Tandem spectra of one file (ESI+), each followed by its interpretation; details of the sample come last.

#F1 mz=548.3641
m/z 548.3633, Int. 100 (precursor)
m/z 503.3055, Int. 16 (C22H47O12+ loss of C2H7N)
m/z 530.3179, Int. 4
m/z 504.3092, Int. 4
m/z 133.0883, Int. 4
m/z 177.1109, Int. 2 (C8H17O4+)
m/z 306.1930, Int. 2
m/z 221.1443, Int. 1
m/z 505.3048, Int. 1
m/z 178.1212, Int. 1 (C11H16NO+)
m/z 222.1435, Int. 1
m/z 505.3271, Int. 1
m/z 134.0903, Int. 1
m/z 545.3112, Int. 1
m/z 99.0421, Int. 1 (C5H7O2+)
m/z 504.3757, Int. 1
m/z 538.4983, Int. 1
m/z 503.2481, Int. 1
m/z 89.0572, Int. 1
m/z 350.2175, Int. 1
m/z 309.1877, Int. 1
m/z 328.2100, Int. 1
m/z 144.1174, Int. 1
m/z 131.0688, Int. 1 (C6H11O3+)
m/z 285.1753, Int. 1
m/z 266.1662, Int. 1
m/z 176.1231, Int. 1
m/z 526.9933, Int. 1
m/z 201.0356, Int. 1
m/z 312.0697, Int. 1
m/z 217.0782, Int. 1
m/z 89.0319, Int. 1
m/z 415.2310, Int. 1
m/z 503.3784, Int. 1
m/z 175.0990, Int. 1
m/z 219.1194, Int. 1
Best ion formula, uncertain: C24H54NO12+. Likely class: Organooxygen compounds. A better scan would help confirm this. RT 2.8 min.

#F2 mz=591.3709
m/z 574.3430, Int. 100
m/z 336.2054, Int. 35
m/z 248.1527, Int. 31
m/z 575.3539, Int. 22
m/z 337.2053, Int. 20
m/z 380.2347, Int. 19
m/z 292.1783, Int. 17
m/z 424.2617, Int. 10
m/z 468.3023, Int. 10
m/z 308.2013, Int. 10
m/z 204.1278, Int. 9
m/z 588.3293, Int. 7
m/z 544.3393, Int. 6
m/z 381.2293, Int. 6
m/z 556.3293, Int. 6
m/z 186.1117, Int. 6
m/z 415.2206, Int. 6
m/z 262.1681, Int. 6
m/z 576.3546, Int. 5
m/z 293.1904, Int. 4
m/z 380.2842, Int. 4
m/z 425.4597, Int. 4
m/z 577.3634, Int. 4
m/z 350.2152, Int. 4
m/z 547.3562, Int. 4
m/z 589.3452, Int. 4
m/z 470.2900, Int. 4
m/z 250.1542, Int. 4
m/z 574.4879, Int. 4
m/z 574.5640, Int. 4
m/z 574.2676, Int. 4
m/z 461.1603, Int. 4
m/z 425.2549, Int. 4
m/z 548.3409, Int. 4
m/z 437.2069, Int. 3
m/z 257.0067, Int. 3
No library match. Tentative formulas, best first: C31H51N4O7+ 0.15; C38H47N4O2+ 0.12. Losses from the precursor: NH3 to 574.3430. RT 2.8 min.

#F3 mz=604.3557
m/z 604.3538, Int. 100 (precursor)
m/z 587.3293, Int. 59 (C26H51O14+ loss of NH3)
m/z 588.3294, Int. 23
m/z 588.3531, Int. 22
m/z 133.0844, Int. 7 (C6H13O3+)
m/z 155.0715, Int. 6 (C8H11O3+)
m/z 111.0459, Int. 6
m/z 589.3611, Int. 6
m/z 177.1120, Int. 5 (C8H17O4+)
m/z 589.3319, Int. 5
m/z 261.1353, Int. 5
m/z 305.1621, Int. 4
m/z 262.1656, Int. 3 (C12H24NO5+)
m/z 87.0462, Int. 3
m/z 89.0577, Int. 3 (C4H9O2+)
m/z 243.1213, Int. 3 (C12H19O5+)
m/z 393.2052, Int. 2
m/z 174.1098, Int. 2
m/z 542.2935, Int. 2
m/z 483.2918, Int. 2
m/z 373.0714, Int. 2
m/z 429.2858, Int. 2
m/z 544.3204, Int. 2
m/z 558.3198, Int. 2
m/z 583.0518, Int. 2
m/z 588.4141, Int. 2
m/z 438.2759, Int. 2
m/z 590.3541, Int. 2
m/z 218.1376, Int. 2
m/z 528.2512, Int. 2
m/z 173.0976, Int. 2
m/z 442.0867, Int. 2
m/z 576.3228, Int. 2
m/z 151.0786, Int. 2
m/z 481.2528, Int. 2
m/z 512.2955, Int. 2
C26H54NO14+; most likely C26H50O14 as [M+NH4]+. No structure assigned. A better scan would help confirm this. RT 2.8 min.
Possible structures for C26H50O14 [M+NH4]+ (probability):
OCCOCCOCCOCCOCCOC1COC2C(OCCOCCOCCOCCOCCO)COC12 (in silico), p=0.08
O=C(CCCCC(=O)OCCOCCOCCOCCOCCO)OCCOCCOCCOCCOCCO (in silico), p=0.03
other, p=0.89

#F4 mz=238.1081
m/z 192.1016, Int. 100 (C11H14NO2+ loss of CH2O2)
m/z 120.0826, Int. 43
m/z 238.1059, Int. 40 (precursor)
m/z 166.0839, Int. 18
m/z 193.1309, Int. 12
m/z 220.0931, Int. 10
m/z 192.1328, Int. 10
m/z 193.0453, Int. 10
m/z 197.0445, Int. 8
m/z 105.0304, Int. 7
m/z 193.0949, Int. 7
m/z 176.0703, Int. 7 (C10H10NO2+ loss of C2H6O2)
m/z 85.1002, Int. 2
m/z 192.7982, Int. 2
[M+H]+ of C12H15NO4; a weak lead is N-lactoyl-phenylalanine, CC(O)C(=O)NC(Cc1ccccc1)C(=O)O or something close to it. Likely class: Carboxylic acids and derivatives. A better scan would help confirm this. RT 2.8 min.
Possible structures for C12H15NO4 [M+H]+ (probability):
N-lactoyl-phenylalanine, CC(O)C(=O)NC(Cc1ccccc1)C(=O)O, p=0.29
3-hydroxypropionyl phenylalanine, O=C(CCO)NC(Cc1ccccc1)C(=O)O, p=0.05
other, p=0.66

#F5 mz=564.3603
m/z 564.3592, Int. 100 (precursor)
m/z 547.3347, Int. 49 (C24H51O13+ loss of NH3)
m/z 548.3378, Int. 14
m/z 133.0865, Int. 9 (C6H13O3+)
m/z 177.1117, Int. 5 (C8H17O4+)
m/z 89.0600, Int. 4 (C4H9O2+)
m/z 549.3430, Int. 3
m/z 503.3055, Int. 2
m/z 87.0429, Int. 2
m/z 221.1422, Int. 1
m/z 415.2665, Int. 1
m/z 283.1727, Int. 1
m/z 459.2828, Int. 1
m/z 178.1163, Int. 1
m/z 354.2303, Int. 1
m/z 309.1933, Int. 1
m/z 460.2838, Int. 1
m/z 371.2301, Int. 1
m/z 397.2515, Int. 1
m/z 265.1686, Int. 1
m/z 131.0688, Int. 1
m/z 353.2240, Int. 1
m/z 175.1042, Int. 1
m/z 547.4415, Int. 1
m/z 135.1026, Int. 1
m/z 495.7557, Int. 1
m/z 448.7516, Int. 1
m/z 558.7842, Int. 1
m/z 485.2997, Int. 1
m/z 195.1255, Int. 1
m/z 263.1530, Int. 1
m/z 559.0322, Int. 1
m/z 185.1340, Int. 1
m/z 195.0921, Int. 1
m/z 433.1187, Int. 1
m/z 436.2192, Int. 1
[M+NH4]+ of C24H50O13, probably dodecaethylene glycol, OCCOCCOCCOCCOCCOCCOCCOCCOCCOCCOCCOCCO. RT 2.8 min.
Possible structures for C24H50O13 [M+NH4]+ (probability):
dodecaethylene glycol, OCCOCCOCCOCCOCCOCCOCCOCCOCCOCCOCCOCCO, p=0.80
other, p=0.20

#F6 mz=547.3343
m/z 547.3311, Int. 100 (precursor)
m/z 133.0853, Int. 50 (C6H13O3+)
m/z 177.1128, Int. 48 (C8H17O4+)
m/z 89.0603, Int. 19 (C4H9O2+)
m/z 131.0744, Int. 11
m/z 221.1392, Int. 8 (C10H21O5+)
m/z 531.2590, Int. 8
m/z 175.0972, Int. 8 (C8H15O4+)
m/z 309.1861, Int. 7
m/z 310.1946, Int. 7
m/z 503.3021, Int. 7 (C22H47O12+ loss of C2H4O)
m/z 265.1689, Int. 6
m/z 103.0382, Int. 5 (C4H7O3+)
m/z 353.1578, Int. 5
m/z 424.2267, Int. 5
m/z 191.1303, Int. 5
m/z 247.9317, Int. 4
m/z 353.2139, Int. 4 (C16H33O8+)
m/z 235.1111, Int. 4 (C17H15O+)
m/z 486.2946, Int. 4
m/z 504.3055, Int. 4
m/z 294.1025, Int. 4
m/z 298.1114, Int. 4
m/z 259.9031, Int. 4
m/z 372.1507, Int. 4
m/z 384.1738, Int. 3
m/z 88.0480, Int. 3
m/z 117.0903, Int. 3 (C6H13O2+)
m/z 368.2166, Int. 3
m/z 485.2892, Int. 3 (C22H45O11+ loss of C2H6O2)
m/z 267.1914, Int. 3
m/z 457.2113, Int. 3
m/z 191.0858, Int. 3 (C15H11+)
m/z 398.2560, Int. 3
m/z 166.1653, Int. 3
m/z 530.2639, Int. 3
[M+H]+ of C24H50O13; best candidate, uncertain: dodecaethylene glycol, OCCOCCOCCOCCOCCOCCOCCOCCOCCOCCOCCOCCO. Likely class: Organooxygen compounds. RT 2.9 min.
Possible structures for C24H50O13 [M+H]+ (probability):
dodecaethylene glycol, OCCOCCOCCOCCOCCOCCOCCOCCOCCOCCOCCOCCO, p=0.54
OCCOCCOCCOCCOCCOCCCCOCCOCCOCCOCCOCCOO, p=0.14
COC(COCCOCCOCCOCCOCCOCCOCCOCCOCCOCCO)OC, p=0.05
other, p=0.27

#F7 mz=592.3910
m/z 592.3914, Int. 100 (precursor)
m/z 547.3345, Int. 12 (C24H51O13+ loss of C2H7N)
m/z 133.0854, Int. 10 (C6H13O3+)
m/z 177.1110, Int. 5 (C8H17O4+)
m/z 575.3444, Int. 4
m/z 549.3273, Int. 3
m/z 89.0607, Int. 3 (C4H9O2+)
m/z 574.3500, Int. 2
m/z 306.1985, Int. 2
m/z 590.3198, Int. 2
m/z 590.6196, Int. 2
m/z 589.3259, Int. 2
m/z 195.1318, Int. 2
m/z 221.1377, Int. 1 (C10H21O5+)
m/z 455.9879, Int. 1
m/z 265.1422, Int. 1 (C15H21O4+)
m/z 380.2204, Int. 1
m/z 548.3434, Int. 1
m/z 411.2519, Int. 1
m/z 537.1856, Int. 1
m/z 232.0535, Int. 1
m/z 159.1237, Int. 1
m/z 396.2445, Int. 1
m/z 315.0865, Int. 1
m/z 466.0745, Int. 1
m/z 548.3222, Int. 1 (C23H50NO13+ loss of C3H8)
m/z 145.0535, Int. 1
m/z 304.0929, Int. 1
m/z 495.2393, Int. 1
m/z 548.2847, Int. 1
m/z 415.2438, Int. 1
m/z 569.0859, Int. 1
m/z 428.9534, Int. 1
m/z 395.1441, Int. 1
m/z 307.1978, Int. 1
m/z 516.0681, Int. 1
C26H58NO13+; most likely C26H54O13 as [M+NH4]+. No structure assigned. A better scan would help confirm this. RT 2.9 min.
Possible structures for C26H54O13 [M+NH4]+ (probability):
CCOCCOCCOCCOCCOCCOCCOCCOCCOCCOCCOCCOCCO, p=0.32
OCCOCCOCCOCCOCCOCCCCOCCOCCOCCOCCOCCOCCO, p=0.16
other, p=0.52

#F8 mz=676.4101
m/z 676.4118, Int. 100 (precursor)
m/z 632.3845, Int. 19 (C28H58NO14+ loss of C2H4O)
m/z 308.2094, Int. 18 (C14H30NO6+)
m/z 631.3472, Int. 14 (C28H55O15+ loss of C2H7N)
m/z 394.2421, Int. 12 (C18H36NO8+)
m/z 195.1213, Int. 9 (C8H19O5+)
m/z 249.1455, Int. 8 (C15H21O3+)
m/z 472.1462, Int. 8
m/z 155.0771, Int. 8
m/z 359.1441, Int. 7
m/z 174.1016, Int. 7
m/z 467.0385, Int. 7
m/z 322.1054, Int. 7 (C19H16NO4+)
m/z 129.0660, Int. 6
m/z 278.9741, Int. 6
m/z 614.9838, Int. 6
m/z 639.3345, Int. 6
m/z 435.9646, Int. 5
m/z 512.3099, Int. 5 (C23H46NO11+)
m/z 640.3538, Int. 5
m/z 292.1618, Int. 5
m/z 429.1586, Int. 5
m/z 466.2635, Int. 5
m/z 336.2131, Int. 5
m/z 159.1133, Int. 5
m/z 497.3137, Int. 5 (C27H45O8+)
m/z 522.2806, Int. 5 (C20H44NO14+)
m/z 642.0727, Int. 5
m/z 656.1794, Int. 5
m/z 219.1322, Int. 5
m/z 274.0314, Int. 5
m/z 351.2176, Int. 5 (C20H31O5+)
m/z 614.3317, Int. 5 (C27H52NO14+ loss of C3H10O)
m/z 506.2839, Int. 5 (C20H44NO13+)
m/z 441.2516, Int. 5
m/z 662.3978, Int. 5 (C29H60NO15+ loss of CH2)
Best ion formula, uncertain: C30H62NO15+. Another ion of the same compound would help confirm this. RT 2.9 min.

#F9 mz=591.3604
m/z 591.3590, Int. 100 (precursor)
m/z 133.0857, Int. 51 (C6H13O3+)
m/z 177.1124, Int. 26 (C8H17O4+)
m/z 89.0589, Int. 22 (C4H9O2+)
m/z 265.1642, Int. 9 (C12H25O6+)
m/z 547.3412, Int. 7
m/z 221.1391, Int. 6 (C10H21O5+)
m/z 87.0430, Int. 4 (C4H7O2+)
m/z 175.0953, Int. 4 (C8H15O4+)
m/z 134.0848, Int. 4
m/z 441.2690, Int. 4 (C20H41O10+)
m/z 309.1869, Int. 4
m/z 397.2593, Int. 4
m/z 266.1729, Int. 3
m/z 353.2142, Int. 3 (C16H33O8+)
m/z 412.0568, Int. 3
m/z 219.1215, Int. 3 (C10H19O5+)
m/z 267.1765, Int. 3 (C19H23O+)
m/z 327.1934, Int. 3
m/z 454.1976, Int. 2
m/z 575.3498, Int. 2
m/z 222.1528, Int. 2
m/z 147.0666, Int. 2 (C6H11O4+)
m/z 485.3017, Int. 2
m/z 131.0563, Int. 2
m/z 90.0645, Int. 2
m/z 117.0894, Int. 2
m/z 575.8167, Int. 2
m/z 237.1341, Int. 2
m/z 355.1304, Int. 2
m/z 264.1463, Int. 2
m/z 589.3218, Int. 2
m/z 530.3052, Int. 2
m/z 575.2776, Int. 2
m/z 131.0717, Int. 2
m/z 133.1212, Int. 2
[M+H]+ of C26H54O14, probably HO-PEG13-OH, OCCOCCOCCOCCOCCOCCOCCOCCOCCOCCOCCOCCOCCO. RT 2.9 min.
Possible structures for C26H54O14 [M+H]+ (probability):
HO-PEG13-OH, OCCOCCOCCOCCOCCOCCOCCOCCOCCOCCOCCOCCOCCO, p=0.89
other, p=0.11

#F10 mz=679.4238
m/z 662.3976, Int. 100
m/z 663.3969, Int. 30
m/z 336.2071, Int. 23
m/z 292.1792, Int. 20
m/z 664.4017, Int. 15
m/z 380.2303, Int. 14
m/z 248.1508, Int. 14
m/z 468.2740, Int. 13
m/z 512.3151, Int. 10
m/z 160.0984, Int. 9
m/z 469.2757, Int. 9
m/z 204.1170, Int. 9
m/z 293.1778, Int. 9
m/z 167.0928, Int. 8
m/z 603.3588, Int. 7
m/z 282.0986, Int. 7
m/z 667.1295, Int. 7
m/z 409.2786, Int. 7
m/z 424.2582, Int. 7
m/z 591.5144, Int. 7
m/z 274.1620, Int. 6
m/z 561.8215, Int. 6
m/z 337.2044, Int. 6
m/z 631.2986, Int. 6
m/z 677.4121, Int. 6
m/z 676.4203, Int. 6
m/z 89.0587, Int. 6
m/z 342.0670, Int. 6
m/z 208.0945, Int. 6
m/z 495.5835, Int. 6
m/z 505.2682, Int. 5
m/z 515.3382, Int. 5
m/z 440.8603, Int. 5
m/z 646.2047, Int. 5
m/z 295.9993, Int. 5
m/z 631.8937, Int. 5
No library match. Tentative formulas, best first: C35H59N4O9+ 0.17; C42H55N4O4+ 0.10. Losses from the precursor: NH3 to 662.3976. Low-mass fragments fit 89.0587 C4H9O2+. RT 3.0 min.

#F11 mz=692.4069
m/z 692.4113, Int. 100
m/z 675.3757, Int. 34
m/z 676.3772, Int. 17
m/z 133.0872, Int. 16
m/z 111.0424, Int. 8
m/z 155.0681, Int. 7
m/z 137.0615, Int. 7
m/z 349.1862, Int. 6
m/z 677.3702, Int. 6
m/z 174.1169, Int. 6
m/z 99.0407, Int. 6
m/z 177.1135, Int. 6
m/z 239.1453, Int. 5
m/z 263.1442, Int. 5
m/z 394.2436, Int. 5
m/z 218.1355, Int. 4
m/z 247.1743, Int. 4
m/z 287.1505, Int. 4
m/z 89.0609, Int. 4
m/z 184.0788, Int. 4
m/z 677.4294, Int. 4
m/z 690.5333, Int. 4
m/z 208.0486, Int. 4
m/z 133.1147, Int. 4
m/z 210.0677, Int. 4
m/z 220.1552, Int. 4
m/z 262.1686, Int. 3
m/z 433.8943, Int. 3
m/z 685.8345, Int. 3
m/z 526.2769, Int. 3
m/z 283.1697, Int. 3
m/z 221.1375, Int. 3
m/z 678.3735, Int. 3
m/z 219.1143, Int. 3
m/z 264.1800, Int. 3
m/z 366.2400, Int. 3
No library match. Formula: undetermined. Losses from the precursor: NH3 to 675.3757. Low-mass fragments fit 89.0609 C4H9O2+. RT 3.0 min.

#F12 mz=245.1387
m/z 245.1385, Int. 100 (precursor)
m/z 227.1288, Int. 34 (C12H19O4+ loss of H2O)
m/z 171.1020, Int. 17 (C9H15O3+ loss of C3H6O2)
m/z 125.0969, Int. 16 (C8H13O+)
m/z 153.0928, Int. 10
m/z 97.1036, Int. 9
m/z 107.0902, Int. 6
m/z 228.1339, Int. 6
m/z 227.1763, Int. 5
m/z 135.0835, Int. 5
m/z 189.1093, Int. 5
m/z 132.0050, Int. 4
m/z 143.1045, Int. 2
m/z 224.2663, Int. 1
Composition C12H21O5+; not identified further. RT 3.0 min.

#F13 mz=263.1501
m/z 206.1394, Int. 100
m/z 245.1400, Int. 50 (C12H21O5+ loss of H2O)
m/z 227.1301, Int. 43 (C12H19O4+ loss of 2 H2O)
m/z 171.1017, Int. 21 (C9H15O3+ loss of C3H8O3)
m/z 189.1123, Int. 14 (C9H17O4+ loss of C3H6O2)
m/z 125.0925, Int. 13
m/z 228.1255, Int. 10
m/z 188.1276, Int. 9
m/z 172.1057, Int. 8
m/z 207.1393, Int. 6
m/z 117.0680, Int. 5 (C9H9+)
m/z 246.1416, Int. 5
m/z 263.1494, Int. 4 (precursor)
m/z 245.1081, Int. 4
m/z 102.0530, Int. 3
m/z 221.0751, Int. 3
m/z 133.0821, Int. 3
m/z 101.0641, Int. 3
m/z 143.1049, Int. 3
m/z 135.0822, Int. 3
m/z 224.2312, Int. 2
m/z 230.7573, Int. 2
m/z 188.9029, Int. 1
m/z 173.1785, Int. 1
Best ion formula, uncertain: C12H23O6+. A better scan would help confirm this. RT 3.0 min.

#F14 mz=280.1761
m/z 245.1393, Int. 100 (C12H21O5+ loss of H2O + NH3)
m/z 227.1289, Int. 60 (C12H19O4+ loss of 2 H2O + NH3)
m/z 135.0835, Int. 19
m/z 110.0694, Int. 18
m/z 171.1144, Int. 15
m/z 202.0473, Int. 15
m/z 243.0341, Int. 14
m/z 263.1838, Int. 14
m/z 182.0887, Int. 13
m/z 149.0734, Int. 13
m/z 246.1482, Int. 12
m/z 228.1242, Int. 12 (C11H18NO4+ loss of CH8O2)
m/z 197.1271, Int. 11
m/z 195.0981, Int. 11
m/z 149.0231, Int. 11
m/z 188.1293, Int. 11 (C9H18NO3+ loss of C3H8O3)
m/z 171.0953, Int. 10
m/z 189.1187, Int. 9
m/z 235.1673, Int. 8
m/z 233.1285, Int. 7
m/z 220.1021, Int. 4
m/z 229.0061, Int. 4
m/z 263.1573, Int. 2
Likely the lipid MG 9:1;O2 (C12H22O6, [M+NH4]+). RT 3.0 min.

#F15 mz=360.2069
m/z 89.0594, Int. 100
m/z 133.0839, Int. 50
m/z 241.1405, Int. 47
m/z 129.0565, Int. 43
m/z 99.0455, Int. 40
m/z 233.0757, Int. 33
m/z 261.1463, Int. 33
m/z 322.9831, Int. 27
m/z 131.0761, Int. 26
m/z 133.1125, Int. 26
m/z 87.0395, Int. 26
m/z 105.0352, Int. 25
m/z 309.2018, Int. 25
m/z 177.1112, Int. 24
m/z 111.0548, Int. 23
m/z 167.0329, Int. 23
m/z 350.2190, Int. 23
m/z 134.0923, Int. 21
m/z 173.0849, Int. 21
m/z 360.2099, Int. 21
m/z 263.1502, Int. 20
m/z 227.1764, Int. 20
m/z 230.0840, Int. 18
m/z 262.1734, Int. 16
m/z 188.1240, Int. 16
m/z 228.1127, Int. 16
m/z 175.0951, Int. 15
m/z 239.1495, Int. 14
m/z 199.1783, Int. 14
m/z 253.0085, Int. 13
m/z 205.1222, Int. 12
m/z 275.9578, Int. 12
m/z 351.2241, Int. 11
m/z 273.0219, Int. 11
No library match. Formula: undetermined. Low-mass fragments fit 99.0455 C5H7O2+, 89.0594 C4H9O2+. Often a marker: 89.0594 (polyethylene glycol unit); isomers are possible. RT 3.1 min.

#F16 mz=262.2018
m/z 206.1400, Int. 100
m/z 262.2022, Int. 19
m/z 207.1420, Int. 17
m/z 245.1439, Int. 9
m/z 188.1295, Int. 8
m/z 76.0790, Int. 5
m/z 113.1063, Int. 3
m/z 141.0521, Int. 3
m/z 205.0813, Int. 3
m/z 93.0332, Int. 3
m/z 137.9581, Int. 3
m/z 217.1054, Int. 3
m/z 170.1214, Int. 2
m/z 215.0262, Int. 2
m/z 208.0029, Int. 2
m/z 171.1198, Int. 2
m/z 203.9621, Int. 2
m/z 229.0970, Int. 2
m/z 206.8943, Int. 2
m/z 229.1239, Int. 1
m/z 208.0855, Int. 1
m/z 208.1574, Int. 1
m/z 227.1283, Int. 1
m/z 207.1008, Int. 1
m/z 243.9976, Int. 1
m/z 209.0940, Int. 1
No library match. Tentative formulas, best first: C13H28NO4+ 0.08. Losses from the precursor: C4H8 to 206.1400. RT 3.1 min.

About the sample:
Organism or sample type: Homo sapiens
MS platform: maXis
Preparation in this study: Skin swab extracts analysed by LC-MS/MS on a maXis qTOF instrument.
Run details: material: skin swab extract
Dataset: skin swabs
